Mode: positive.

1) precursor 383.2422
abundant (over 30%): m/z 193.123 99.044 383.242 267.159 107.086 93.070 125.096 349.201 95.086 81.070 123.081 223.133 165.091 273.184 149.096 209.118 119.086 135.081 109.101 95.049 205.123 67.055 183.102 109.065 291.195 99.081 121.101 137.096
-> Likely formula C21H34O6 ([M+H]+, ion C21H35O6+). Estimated probability 0.86. Observed at 182 s.

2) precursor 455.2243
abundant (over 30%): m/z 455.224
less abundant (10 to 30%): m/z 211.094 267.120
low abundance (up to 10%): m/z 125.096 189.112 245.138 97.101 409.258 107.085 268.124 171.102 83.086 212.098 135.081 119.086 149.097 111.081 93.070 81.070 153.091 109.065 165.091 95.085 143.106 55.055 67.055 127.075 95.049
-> Ion formula probably C21H36NaO9+. Observed at 180 s.

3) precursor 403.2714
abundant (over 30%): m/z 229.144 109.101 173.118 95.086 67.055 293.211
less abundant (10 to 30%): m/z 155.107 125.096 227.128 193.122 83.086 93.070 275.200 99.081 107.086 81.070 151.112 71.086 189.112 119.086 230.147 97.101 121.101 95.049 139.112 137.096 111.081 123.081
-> Likely formula C21H38O7 ([M+H]+, ion C21H39O7+). Estimated probability 0.77. Observed at 178 s.

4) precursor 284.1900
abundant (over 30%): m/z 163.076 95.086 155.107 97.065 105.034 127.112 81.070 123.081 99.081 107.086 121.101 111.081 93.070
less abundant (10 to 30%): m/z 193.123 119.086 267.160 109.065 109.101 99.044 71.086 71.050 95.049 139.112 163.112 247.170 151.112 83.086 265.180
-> By mass alone: 119.086 C9H11+, 107.086 C8H11+, 95.086 C7H11+, 93.070 C7H9+, 81.070 C6H9+. Observed at 173 s.

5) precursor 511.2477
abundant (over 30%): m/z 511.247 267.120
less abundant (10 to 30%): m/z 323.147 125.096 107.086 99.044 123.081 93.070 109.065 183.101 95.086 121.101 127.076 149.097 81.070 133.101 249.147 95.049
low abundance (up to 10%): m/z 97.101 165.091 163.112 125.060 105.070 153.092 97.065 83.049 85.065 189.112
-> By mass alone: 149.097 C10H13O+, 107.086 C8H11+, 95.086 C7H11+, 93.070 C7H9+, 81.070 C6H9+. Candidate ion formulas, none certain: C24H40NaO10+ 0.08. Observed at 180 s.

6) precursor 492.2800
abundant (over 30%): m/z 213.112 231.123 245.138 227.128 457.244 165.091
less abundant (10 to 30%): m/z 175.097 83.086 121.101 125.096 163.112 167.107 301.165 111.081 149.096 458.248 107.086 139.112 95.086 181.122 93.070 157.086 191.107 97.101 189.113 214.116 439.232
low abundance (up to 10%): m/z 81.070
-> Losses from the precursor: H2O + NH3 to 457.244. Main product ions: 457.244 C23H37O9+, 245.138 C12H21O5+, 231.123 C11H19O5+, 227.128 C12H19O4+, 213.112 C11H17O4+, 165.091 C10H13O2+. Ion formula probably C23H42NO10+. Observed at 173 s.

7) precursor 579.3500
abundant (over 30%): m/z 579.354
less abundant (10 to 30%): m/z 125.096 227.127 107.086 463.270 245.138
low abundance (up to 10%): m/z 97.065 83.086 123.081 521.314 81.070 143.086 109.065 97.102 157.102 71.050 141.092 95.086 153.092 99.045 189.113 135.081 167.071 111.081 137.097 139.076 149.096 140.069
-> By mass alone: 143.086 C11H11+, 107.086 C8H11+, 97.065 C6H9O+, 83.086 C6H11+, 81.070 C6H9+. Candidate ion formulas, none certain: C32H51O9+ 0.20. Observed at 178 s.

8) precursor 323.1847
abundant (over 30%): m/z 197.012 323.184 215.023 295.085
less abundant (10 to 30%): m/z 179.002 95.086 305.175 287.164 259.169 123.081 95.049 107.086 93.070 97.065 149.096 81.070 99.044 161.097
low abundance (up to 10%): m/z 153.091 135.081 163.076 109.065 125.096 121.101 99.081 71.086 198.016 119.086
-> Losses from the precursor: H2O to 305.175, 2 H2O to 287.164, CH2O2 + H2O to 259.169. Ion formula C18H27O5+; adduct and structure open. This scan alone may not settle the call. Observed at 173 s.

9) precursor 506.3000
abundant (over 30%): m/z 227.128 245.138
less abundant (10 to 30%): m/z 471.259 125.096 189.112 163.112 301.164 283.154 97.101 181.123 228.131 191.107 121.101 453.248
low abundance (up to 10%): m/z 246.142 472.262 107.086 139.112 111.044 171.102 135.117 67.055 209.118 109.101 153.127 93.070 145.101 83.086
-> Ion formula probably C24H44NO10+. Estimated probability 0.88. Observed at 183 s.

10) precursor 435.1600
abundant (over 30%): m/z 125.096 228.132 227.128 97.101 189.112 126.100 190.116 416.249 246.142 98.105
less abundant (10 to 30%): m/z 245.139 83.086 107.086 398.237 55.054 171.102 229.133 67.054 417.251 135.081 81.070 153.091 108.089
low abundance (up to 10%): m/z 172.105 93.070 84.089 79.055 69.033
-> By mass alone: 107.086 C8H11+, 97.101 C7H13+, 83.086 C6H11+, 67.054 C5H7+, 55.054 C4H7+. Observed at 181 s.

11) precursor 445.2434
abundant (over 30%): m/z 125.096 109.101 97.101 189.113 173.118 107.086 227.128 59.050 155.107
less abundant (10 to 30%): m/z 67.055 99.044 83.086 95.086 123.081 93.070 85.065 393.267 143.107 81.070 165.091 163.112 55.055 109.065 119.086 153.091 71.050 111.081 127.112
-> Ion formula probably C22H37O9+. Estimated probability 0.81. Observed at 173 s.

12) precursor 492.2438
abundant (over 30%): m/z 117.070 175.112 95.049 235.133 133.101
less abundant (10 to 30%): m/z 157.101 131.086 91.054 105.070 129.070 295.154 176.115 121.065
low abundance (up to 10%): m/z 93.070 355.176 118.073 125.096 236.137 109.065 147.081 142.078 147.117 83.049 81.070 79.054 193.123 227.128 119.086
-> Likely formula C22H34O11 ([M+NH4]+, ion C22H38NO11+). This scan alone may not settle the call. Estimated probability 0.88. Observed at 181 s.

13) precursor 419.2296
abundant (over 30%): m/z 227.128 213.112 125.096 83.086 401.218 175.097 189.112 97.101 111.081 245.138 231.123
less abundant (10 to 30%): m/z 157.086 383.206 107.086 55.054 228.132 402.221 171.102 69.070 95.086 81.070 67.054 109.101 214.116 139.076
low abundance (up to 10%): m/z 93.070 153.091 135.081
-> Losses from the precursor: H2O to 401.218. Peaks explained: 401.218 C20H33O8+, 227.128 C12H19O4+, 213.112 C11H17O4+, 189.112 C9H17O4+, 175.097 C8H15O4+, 83.086 C6H11+. Ion formula probably C20H35O9+. Observed at 174 s.

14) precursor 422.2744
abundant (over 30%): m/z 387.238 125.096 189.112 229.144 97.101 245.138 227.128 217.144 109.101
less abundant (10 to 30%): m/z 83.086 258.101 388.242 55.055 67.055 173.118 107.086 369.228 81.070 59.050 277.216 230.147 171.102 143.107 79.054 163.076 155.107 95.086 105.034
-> Losses from the precursor: H2O + NH3 to 387.238. Ion formula probably C20H40NO8+. Observed at 176 s.

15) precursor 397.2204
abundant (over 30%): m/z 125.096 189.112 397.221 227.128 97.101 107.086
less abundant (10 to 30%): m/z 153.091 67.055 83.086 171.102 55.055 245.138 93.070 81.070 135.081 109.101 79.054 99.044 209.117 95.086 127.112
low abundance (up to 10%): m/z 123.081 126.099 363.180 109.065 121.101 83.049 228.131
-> By mass alone: 107.086 C8H11+, 97.101 C7H13+, 83.086 C6H11+, 67.055 C5H7+, 55.055 C4H7+. Candidate ion formulas, none certain: C21H33O7+ 0.77; C19H34NaO7+ 0.12. If right, neutral C21H32O7, [M+H]+. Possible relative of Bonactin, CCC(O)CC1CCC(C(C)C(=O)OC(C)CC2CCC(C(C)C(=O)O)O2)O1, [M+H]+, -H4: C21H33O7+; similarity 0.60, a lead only. Observed at 179 s.

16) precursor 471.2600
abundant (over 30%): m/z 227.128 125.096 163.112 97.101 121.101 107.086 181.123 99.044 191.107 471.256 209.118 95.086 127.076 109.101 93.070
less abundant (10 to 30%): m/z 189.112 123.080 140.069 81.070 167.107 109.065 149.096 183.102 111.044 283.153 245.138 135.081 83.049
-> Ion formula probably C24H39O9+. Estimated probability 0.88. Observed at 183 s.

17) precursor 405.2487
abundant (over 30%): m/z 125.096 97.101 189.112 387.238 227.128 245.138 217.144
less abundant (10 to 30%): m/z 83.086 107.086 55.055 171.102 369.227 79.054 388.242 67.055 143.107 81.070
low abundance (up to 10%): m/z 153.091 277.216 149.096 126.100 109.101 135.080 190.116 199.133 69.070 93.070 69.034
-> Losses from the precursor: H2O to 387.238, 2 H2O to 369.227. Assigned ions: 387.238 C20H35O7+, 227.128 C12H19O4+, 189.112 C9H17O4+, 97.101 C7H13+. Ion formula probably C20H37O8+. Observed at 176 s.

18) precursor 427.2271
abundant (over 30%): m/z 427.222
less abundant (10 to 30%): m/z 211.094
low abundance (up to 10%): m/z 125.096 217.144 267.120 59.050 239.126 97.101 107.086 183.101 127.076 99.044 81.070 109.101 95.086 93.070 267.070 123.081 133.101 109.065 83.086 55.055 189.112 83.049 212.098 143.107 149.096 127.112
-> By mass alone: 109.101 C8H13+, 107.086 C8H11+, 97.101 C7H13+, 81.070 C6H9+, 59.050 C3H7O+. Candidate ion formulas, none certain: C20H36NaO8+ 0.08. Observed at 174 s.

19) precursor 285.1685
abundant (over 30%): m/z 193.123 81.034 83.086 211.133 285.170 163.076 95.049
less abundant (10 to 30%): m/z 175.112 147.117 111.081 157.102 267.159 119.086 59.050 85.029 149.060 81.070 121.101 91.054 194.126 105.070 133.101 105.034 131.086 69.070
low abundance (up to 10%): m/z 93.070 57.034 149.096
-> Losses from the precursor: H2O to 267.159. Likely formula C15H24O5 ([M+H]+, ion C15H25O5+). Estimated probability 0.71. Observed at 176 s.
Candidates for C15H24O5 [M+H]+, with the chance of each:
- O=C(CCCCCCCc1ccco1)OCC(O)CO (in silico): 0.11
- CCC=CCC1C(=O)CCC1CC(=O)OCC(O)CO: 0.10
- none of these: 0.79

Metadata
Organism or sample type: Homo sapiens
Acquired on: Q Exactive
Study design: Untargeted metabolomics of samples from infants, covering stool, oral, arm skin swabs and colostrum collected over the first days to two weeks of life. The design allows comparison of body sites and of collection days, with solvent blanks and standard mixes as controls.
Time: day 4
Extract: ethanol-water (9:1)
Material: arm skin swab
Method: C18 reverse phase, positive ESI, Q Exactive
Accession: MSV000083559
